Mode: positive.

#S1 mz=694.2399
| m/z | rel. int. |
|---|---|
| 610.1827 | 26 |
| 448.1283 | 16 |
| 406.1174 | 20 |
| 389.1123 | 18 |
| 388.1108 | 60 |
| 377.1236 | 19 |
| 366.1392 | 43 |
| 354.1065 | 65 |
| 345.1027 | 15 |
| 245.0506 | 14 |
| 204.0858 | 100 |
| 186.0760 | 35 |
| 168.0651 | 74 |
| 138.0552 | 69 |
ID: Ion formula probably C25H44NO21+. (p = 0.51). Retention 0.2 min.
Fragment ions: 138.0552 C7H8NO2+; 168.0651 C8H10NO3+; 186.0760 C8H12NO4+; 204.0858 C8H14NO5+; 245.0506 C6H13O10+; 345.1027 C11H21O12+; 366.1392 C14H24NO10+; 377.1236 C19H21O8+; 388.1108 C12H22NO13+; 406.1174 C12H24NO14+; 448.1283 C14H26NO15+; 610.1827 C20H36NO20+ loss of C5H8O
Candidates for C25H43NO21 [M+H]+, with the chance of each: 0.16 CC(=O)NC1C(OC2C(O)C(CO)OC(OC3C(O)OC(O)C(O)C3O)C2O)OC(CO)C(O)C1OC1OC(CO)C(O)C(O)C1O; 0.84 none of these

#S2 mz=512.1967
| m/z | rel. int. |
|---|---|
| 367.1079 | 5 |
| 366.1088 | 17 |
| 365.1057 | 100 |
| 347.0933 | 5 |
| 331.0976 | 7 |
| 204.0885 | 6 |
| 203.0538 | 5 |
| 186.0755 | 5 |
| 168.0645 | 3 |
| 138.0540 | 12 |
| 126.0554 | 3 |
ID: Composition C20H34NO14+; not identified further. A better scan would help confirm this. Retention 0.2 min.

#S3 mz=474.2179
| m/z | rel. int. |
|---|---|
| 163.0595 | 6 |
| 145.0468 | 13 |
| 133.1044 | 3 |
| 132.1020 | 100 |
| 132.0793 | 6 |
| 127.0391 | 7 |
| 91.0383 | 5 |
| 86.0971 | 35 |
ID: Ion formula probably C18H36NO13+. Another ion of the same compound would help confirm this. (p = 0.76). Retention 0.4 min.
Fragment ions: 86.0971 C5H12N+; 91.0383 C3H7O3+; 127.0391 C6H7O3+; 132.1020 C6H14NO2+; 163.0595 C6H11O5+

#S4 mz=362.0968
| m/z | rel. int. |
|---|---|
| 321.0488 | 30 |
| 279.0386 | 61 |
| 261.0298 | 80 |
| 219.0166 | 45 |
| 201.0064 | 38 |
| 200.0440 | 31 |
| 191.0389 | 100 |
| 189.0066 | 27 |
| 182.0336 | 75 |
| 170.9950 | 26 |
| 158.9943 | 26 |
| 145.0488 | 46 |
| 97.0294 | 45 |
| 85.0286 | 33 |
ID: Mass differences fit C6H10O5 to 200.0440, C6H12O6 to 182.0336. By mass alone: 97.0294 C5H5O2+, 85.0286 C4H5O2+. Retention 0.4 min.

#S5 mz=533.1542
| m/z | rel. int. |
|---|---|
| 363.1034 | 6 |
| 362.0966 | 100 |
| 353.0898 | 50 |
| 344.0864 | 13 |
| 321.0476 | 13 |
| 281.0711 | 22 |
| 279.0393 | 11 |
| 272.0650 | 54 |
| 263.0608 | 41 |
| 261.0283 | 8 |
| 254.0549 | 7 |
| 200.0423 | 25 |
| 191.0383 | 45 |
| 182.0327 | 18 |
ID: Mass differences fit C6H12O6 to 353.0898. Formula candidates: C20H29N4O11S+ 0.15. Retention 0.4 min.

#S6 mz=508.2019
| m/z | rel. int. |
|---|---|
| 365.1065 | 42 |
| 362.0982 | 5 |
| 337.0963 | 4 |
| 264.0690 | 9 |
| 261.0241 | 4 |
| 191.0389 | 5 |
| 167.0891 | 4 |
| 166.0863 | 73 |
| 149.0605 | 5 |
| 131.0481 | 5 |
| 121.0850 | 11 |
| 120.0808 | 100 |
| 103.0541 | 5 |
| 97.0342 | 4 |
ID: By mass alone: 120.0808 C8H10N+, 103.0541 C8H7+. Retention 0.5 min.

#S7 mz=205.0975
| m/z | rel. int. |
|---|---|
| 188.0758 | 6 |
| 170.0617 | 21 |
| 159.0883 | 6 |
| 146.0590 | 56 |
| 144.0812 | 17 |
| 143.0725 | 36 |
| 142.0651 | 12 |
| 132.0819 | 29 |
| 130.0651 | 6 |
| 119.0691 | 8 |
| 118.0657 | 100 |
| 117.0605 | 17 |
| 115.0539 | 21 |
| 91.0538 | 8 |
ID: C11H13N2O2+; most likely C11H12N2O2 as [M+H]+. No structure assigned. A better scan would help confirm this. (p = 0.92). Retention 0.8 min.
Fragment ions: 91.0538 C7H7+; 115.0539 C9H7+ loss of C2H6N2O2; 118.0657 C8H8N+ loss of C3H5NO2; 130.0651 C9H8N+ loss of C2H5NO2; 142.0651 C10H8N+ loss of CH5NO2; 143.0725 C10H9N+•; 144.0812 C10H10N+ loss of CH3NO2
Candidates for C11H12N2O2 [M+H]+, with the chance of each: 0.30 Tryptophan, NC(Cc1c[nH]c2ccccc12)C(=O)O; 0.70 none of these

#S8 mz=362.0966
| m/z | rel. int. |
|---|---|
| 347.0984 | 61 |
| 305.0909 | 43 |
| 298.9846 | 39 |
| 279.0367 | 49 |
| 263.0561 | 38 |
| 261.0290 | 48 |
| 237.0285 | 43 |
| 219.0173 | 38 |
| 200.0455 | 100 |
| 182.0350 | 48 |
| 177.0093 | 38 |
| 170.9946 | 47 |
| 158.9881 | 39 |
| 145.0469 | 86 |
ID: Mass differences fit C6H10O5 to 200.0455. Retention 0.9 min.

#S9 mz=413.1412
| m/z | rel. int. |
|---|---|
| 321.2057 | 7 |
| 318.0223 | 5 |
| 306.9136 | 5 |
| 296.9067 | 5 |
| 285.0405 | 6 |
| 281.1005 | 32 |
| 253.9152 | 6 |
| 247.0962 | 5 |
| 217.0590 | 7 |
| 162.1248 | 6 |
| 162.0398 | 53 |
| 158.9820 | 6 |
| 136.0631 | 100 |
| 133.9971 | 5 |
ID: [M+H]+ of C15H20N6O8; best candidate, uncertain: N6-Threonylcarbamoyladenosine, CC(O)C(NC(=O)Nc1ncnc2c1ncn2C1OC(CO)C(O)C1O)C(=O)O. Likely class: Purine nucleosides. (p = 0.70). Retention 2.1 min.
Fragment ions: 136.0631 C7H8N2O+•; 162.0398 C5H8NO5+; 281.1005 C10H13N6O4+
Candidates for C15H20N6O8 [M+H]+, with the chance of each: 0.70 N6-Threonylcarbamoyladenosine, CC(O)C(NC(=O)Nc1ncnc2c1ncn2C1OC(CO)C(O)C1O)C(=O)O; 0.30 none of these

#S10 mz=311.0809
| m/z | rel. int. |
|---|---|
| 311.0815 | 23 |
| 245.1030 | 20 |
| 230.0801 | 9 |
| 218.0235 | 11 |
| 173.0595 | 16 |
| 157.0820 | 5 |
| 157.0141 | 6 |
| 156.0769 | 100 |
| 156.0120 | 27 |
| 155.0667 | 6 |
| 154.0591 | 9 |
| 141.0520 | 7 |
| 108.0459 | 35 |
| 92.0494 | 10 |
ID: [M+H]+ of C12H14N4O4S, probably Sulfadimethoxine, COc1cc(NS(=O)(=O)c2ccc(N)cc2)nc(OC)n1. Likely class: Benzene and substituted derivatives. (p = 0.78). Retention 3.8 min.
Fragment ions: 92.0494 C6H6N+ (piece *c1ccc(N)cc1); 156.0120 C6H6NO2S+ (piece *S(=O)(=O)c1ccc(N)cc1); 156.0769 C6H10N3O2+ (piece *Nc1cc(OC)nc(OC)n1); 218.0235 C6H8N3O4S+ (piece *S(=O)(=O)Nc1cc(OC)nc(OC)n1); 245.1030 C12H13N4O2+ loss of H2O2S; 311.0815 C12H15N4O4S+ (precursor)
Candidates for C12H14N4O4S [M+H]+, with the chance of each: 0.78 Sulfadimethoxine, COc1cc(NS(=O)(=O)c2ccc(N)cc2)nc(OC)n1; 0.09 sulphamoprine, COc1cc(OC)nc(NS(=O)(=O)c2ccc(N)cc2)n1; 0.05 Sulfadoxine, COc1ncnc(NS(=O)(=O)c2ccc(N)cc2)c1OC; 0.08 none of these

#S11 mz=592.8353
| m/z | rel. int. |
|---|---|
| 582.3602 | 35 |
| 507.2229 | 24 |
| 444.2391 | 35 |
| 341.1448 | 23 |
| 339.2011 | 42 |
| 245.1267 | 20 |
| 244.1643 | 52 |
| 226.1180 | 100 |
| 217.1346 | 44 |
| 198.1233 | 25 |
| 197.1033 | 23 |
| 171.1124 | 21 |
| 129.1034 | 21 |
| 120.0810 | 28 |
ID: By mass alone: 120.0810 C8H10N+. Retention 4.0 min.

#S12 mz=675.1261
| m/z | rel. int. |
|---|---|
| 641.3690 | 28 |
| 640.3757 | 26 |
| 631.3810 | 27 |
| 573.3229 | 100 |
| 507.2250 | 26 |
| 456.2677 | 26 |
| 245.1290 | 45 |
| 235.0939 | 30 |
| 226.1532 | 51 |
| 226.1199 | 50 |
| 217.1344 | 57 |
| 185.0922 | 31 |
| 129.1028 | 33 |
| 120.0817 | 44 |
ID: By mass alone: 129.1028 C6H13N2O+, 120.0817 C8H10N+. Retention 4.1 min.

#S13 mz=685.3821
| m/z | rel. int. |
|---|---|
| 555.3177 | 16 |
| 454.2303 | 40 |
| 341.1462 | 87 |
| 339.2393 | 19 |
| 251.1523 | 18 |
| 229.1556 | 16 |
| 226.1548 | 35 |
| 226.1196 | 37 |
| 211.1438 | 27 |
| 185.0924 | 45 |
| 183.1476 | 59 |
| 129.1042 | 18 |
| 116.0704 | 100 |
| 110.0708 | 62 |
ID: By mass alone: 116.0704 C5H10NO2+, 110.0708 C5H8N3+. Retention 4.4 min.

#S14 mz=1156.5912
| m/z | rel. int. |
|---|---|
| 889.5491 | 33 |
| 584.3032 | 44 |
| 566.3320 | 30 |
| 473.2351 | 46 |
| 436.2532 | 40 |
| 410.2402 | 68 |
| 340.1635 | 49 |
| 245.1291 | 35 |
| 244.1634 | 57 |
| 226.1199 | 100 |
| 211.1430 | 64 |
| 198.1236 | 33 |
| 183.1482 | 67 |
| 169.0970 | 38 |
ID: No annotation. Retention 4.8 min.

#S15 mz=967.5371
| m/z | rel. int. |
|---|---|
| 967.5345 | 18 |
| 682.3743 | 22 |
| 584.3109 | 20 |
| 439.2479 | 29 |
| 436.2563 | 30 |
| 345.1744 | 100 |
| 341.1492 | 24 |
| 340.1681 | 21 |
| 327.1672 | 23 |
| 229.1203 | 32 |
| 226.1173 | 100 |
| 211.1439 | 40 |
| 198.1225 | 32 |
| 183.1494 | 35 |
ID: Ion formula probably C49H79N2O17+. Another ion of the same compound would help confirm this. (p = 0.81). Retention 4.8 min.
Fragment ions: 211.1439 C11H19N2O2+; 327.1672 C16H25NO6+•; 341.1492 C19H21N2O4+; 345.1744 C13H29O10+; 436.2563 C20H38NO9+; 439.2479 C27H35O5+; 584.3109 C32H44N2O8+•; 967.5345 C49H79N2O17+ (precursor)

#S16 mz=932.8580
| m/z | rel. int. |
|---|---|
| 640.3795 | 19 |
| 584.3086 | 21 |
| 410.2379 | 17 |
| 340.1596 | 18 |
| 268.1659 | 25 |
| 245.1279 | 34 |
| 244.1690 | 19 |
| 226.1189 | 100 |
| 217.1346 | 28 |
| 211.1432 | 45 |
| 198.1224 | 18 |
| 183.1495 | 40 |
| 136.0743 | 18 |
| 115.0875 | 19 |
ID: Ion formula probably C59H114NO6+. A better scan would help confirm this. Retention 4.9 min.

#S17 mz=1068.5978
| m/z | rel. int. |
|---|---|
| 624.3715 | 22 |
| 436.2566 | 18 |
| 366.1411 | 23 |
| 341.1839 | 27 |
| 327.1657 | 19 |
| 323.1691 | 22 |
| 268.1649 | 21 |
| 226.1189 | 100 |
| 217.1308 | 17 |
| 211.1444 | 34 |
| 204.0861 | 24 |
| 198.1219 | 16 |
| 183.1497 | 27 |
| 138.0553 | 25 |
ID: By mass alone: 138.0553 C7H8NO2+. Retention 4.9 min.

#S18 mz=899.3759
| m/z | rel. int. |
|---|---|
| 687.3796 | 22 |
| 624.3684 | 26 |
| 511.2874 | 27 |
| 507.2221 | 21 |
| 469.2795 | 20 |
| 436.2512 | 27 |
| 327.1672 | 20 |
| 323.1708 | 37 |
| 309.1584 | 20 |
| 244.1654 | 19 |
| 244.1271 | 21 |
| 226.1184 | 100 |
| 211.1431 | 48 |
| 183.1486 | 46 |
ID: Not annotated. Retention 5.0 min.

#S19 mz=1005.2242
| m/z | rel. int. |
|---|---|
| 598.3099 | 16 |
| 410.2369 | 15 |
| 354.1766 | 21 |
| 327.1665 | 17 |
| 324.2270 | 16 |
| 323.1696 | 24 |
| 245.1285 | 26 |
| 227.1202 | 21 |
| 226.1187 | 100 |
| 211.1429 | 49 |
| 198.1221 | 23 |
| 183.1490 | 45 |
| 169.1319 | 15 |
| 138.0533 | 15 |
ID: Unassigned. Retention 5.0 min.

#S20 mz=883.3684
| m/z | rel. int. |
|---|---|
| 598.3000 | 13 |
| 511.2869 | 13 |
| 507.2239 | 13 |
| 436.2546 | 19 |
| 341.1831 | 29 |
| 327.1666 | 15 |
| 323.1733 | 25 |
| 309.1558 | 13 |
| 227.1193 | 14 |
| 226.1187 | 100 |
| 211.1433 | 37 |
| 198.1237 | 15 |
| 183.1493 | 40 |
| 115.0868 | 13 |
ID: By mass alone: 115.0868 C5H11N2O+. Retention 5.1 min.

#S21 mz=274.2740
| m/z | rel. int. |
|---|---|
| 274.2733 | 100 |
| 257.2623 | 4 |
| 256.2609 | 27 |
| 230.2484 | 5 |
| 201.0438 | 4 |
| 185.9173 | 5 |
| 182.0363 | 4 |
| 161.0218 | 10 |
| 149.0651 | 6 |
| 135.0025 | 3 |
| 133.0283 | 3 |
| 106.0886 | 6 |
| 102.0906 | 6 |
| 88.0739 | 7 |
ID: Composition C16H36NO2+; not identified further. Retention 5.3 min.

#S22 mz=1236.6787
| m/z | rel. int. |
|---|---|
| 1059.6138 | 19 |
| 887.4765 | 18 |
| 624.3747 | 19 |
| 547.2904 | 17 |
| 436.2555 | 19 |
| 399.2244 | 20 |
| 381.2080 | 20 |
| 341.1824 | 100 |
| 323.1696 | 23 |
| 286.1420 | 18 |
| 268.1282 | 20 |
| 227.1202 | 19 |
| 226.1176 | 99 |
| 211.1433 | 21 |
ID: Unassigned. Retention 5.3 min.

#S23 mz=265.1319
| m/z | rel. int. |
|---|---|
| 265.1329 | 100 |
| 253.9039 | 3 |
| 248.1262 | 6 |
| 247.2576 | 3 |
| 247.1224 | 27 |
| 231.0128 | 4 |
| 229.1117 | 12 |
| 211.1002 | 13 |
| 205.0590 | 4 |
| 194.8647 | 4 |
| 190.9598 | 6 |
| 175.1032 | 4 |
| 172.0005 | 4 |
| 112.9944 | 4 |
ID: Ion formula probably C17H17N2O+. A better scan would help confirm this. Retention 6.1 min.

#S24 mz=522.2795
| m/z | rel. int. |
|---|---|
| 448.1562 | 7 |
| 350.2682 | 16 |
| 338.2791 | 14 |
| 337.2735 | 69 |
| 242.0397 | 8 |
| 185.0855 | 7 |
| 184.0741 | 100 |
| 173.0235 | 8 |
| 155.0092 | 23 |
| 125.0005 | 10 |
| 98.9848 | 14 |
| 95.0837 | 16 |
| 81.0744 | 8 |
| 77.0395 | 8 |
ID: A weak lead: LPS 18:2, C24H44NO9P, [M+H]+. (p = 0.62). Retention 6.2 min.
Fragment ions: 77.0395 C6H5+; 98.9848 H4O4P+; 125.0005 C2H6O4P+; 184.0741 C5H15NO4P+; 337.2735 C21H37O3+; 350.2682 C21H36NO3+

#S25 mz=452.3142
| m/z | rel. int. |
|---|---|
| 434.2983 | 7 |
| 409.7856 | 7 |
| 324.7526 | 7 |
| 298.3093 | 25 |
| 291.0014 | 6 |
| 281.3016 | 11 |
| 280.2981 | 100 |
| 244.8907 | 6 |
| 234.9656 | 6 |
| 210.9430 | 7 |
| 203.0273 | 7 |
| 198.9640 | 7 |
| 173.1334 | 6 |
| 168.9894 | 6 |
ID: Ion formula probably C22H47NO6P+. Retention 6.9 min.

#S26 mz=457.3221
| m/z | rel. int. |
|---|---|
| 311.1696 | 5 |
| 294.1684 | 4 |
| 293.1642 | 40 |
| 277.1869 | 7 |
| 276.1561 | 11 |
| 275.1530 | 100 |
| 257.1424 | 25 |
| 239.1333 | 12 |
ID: Formula candidates: C31H41N2O+ 0.15. Retention 6.9 min.

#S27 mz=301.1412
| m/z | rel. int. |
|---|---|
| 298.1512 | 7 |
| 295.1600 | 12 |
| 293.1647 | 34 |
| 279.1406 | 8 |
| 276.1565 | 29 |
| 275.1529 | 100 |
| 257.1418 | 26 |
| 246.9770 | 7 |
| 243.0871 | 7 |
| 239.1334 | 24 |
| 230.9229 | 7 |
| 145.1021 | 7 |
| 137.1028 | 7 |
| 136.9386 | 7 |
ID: Composition C16H22NaO4+; not identified further. Another ion of the same compound would help confirm this. Much of the strong signal is not assigned to this ion. Retention 7.0 min.

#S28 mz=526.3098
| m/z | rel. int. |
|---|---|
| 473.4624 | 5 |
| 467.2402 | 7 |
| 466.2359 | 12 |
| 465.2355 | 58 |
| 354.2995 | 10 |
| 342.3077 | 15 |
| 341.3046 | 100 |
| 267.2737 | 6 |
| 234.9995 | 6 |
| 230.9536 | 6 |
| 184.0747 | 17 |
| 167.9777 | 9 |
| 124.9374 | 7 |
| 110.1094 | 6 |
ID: Composition C24H49NO9P+; not identified further. Retention 7.1 min.

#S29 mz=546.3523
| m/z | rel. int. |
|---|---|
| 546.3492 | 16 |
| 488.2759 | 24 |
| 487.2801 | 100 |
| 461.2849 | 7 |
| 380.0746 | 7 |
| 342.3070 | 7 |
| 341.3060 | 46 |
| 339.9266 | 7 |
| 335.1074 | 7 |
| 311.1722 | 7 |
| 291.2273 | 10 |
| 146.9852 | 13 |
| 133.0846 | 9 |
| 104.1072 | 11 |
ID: A weak lead: LPC 18:0, C26H54NO7P, [M+Na]+. (p = 0.58). Retention 7.1 min.
Fragment ions: 104.1072 C5H14NO+; 146.9852 C4H4O4P+; 341.3060 C21H41O3+; 487.2801 C23H45NaO7P+ loss of C3H9N; 488.2759 C22H44NNaO7P+ loss of C4H10; 546.3492 C26H54NNaO7P+ (precursor)

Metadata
Species: Homo sapiens
Mass spectrometer: maXis
Sample metadata: method: positive ESI, C18 RP-UPLC, maXis Impact, 5 uL injection; clinical group: healthy; material: breast milk; extract: methanol-water (4:1)
